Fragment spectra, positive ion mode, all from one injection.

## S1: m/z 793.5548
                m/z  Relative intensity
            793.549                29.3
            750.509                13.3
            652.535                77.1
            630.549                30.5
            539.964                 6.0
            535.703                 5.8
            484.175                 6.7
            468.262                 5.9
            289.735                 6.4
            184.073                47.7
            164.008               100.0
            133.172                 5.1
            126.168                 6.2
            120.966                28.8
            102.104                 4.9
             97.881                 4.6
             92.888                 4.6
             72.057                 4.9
Best ion formula, uncertain: C43H80NNaO8P+. Class: Glycerophospholipids. What was isolated is the M+1 isotope of that ion. Confidence 0.80.

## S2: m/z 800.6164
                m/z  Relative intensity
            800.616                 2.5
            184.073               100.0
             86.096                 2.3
Best ion formula, uncertain: C45H87NO8P+. Confidence 0.82.
Fragment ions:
- 184.073 C5H15NO4P+
- 800.616 C45H87NO8P+ precursor

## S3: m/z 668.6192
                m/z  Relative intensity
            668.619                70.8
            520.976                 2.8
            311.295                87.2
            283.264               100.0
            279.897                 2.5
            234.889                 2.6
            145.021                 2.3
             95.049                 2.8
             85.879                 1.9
Best ion formula, uncertain: C41H82NO5+. Confidence 0.72.
Fragment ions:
- 283.264 C18H35O2+
- 311.295 C20H39O2+
- 668.619 C41H82NO5+ precursor

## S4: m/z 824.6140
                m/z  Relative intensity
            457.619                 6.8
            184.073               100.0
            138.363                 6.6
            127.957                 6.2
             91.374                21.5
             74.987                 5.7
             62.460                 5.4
Best ion formula, uncertain: C47H87NO8P+.
Fragment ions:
- 184.073 C5H15NO4P+

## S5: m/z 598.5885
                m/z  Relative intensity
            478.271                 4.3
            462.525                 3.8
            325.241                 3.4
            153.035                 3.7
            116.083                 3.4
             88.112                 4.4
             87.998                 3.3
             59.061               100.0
Small ions: 59.061 C2H7N2+. Tentative formulas, best first: C36H76N3O3+, score 0.09.

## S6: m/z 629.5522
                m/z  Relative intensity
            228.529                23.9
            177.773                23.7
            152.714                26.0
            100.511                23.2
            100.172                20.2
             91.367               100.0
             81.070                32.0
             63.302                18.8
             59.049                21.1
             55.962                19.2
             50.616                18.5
Best ion formula, uncertain: C41H73O4+. Some main peaks are unassigned, so the spectrum may be mixed.

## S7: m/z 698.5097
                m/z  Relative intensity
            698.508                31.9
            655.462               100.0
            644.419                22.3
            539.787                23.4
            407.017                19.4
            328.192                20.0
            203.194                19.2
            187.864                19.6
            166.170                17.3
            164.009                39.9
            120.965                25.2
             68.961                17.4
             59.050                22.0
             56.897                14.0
Best ion formula, uncertain: C37H74NNaO7P+.

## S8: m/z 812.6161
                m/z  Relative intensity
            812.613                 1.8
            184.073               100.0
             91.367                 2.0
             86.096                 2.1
Likely formula C46H86NO8P ([M+H]+, ion C46H87NO8P+). Class: Glycerophospholipids. Confidence 0.89.
Fragment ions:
- 184.073 C5H15NO4P+
- 812.613 C46H87NO8P+ precursor

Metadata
Species: Homo sapiens
Mass spectrometer: Thermo Q Exactive Orbitrap
Study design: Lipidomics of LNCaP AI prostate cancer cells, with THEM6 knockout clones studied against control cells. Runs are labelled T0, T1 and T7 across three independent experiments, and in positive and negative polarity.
Strain: LNCaP AI
Method: positive polarity, reversed-phase C18
Material: LNCaP AI cells
Extract: butanol-methanol (1:1)
Sample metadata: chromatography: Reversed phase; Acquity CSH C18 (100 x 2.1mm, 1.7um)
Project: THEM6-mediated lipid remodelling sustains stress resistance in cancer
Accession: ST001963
